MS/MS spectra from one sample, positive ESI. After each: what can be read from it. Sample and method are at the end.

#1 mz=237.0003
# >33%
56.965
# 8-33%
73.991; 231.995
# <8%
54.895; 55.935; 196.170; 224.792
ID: Probably not a sample metabolite as such: calcium adduct ion, CaC8H9N2O2S+. Confidence 0.56. RT = 9.0 min

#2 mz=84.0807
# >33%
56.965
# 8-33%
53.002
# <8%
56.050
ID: Ion formula probably C5H10N+. Much of the strong signal is not assigned to this ion. RT = 9.0 min

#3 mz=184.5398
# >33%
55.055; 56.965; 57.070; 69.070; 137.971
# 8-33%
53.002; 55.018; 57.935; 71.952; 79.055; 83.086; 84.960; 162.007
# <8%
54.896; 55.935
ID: No confident match or formula. RT = 9.0 min

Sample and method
Sample origin: Homo sapiens
Mass spectrometer: Q Exactive
Study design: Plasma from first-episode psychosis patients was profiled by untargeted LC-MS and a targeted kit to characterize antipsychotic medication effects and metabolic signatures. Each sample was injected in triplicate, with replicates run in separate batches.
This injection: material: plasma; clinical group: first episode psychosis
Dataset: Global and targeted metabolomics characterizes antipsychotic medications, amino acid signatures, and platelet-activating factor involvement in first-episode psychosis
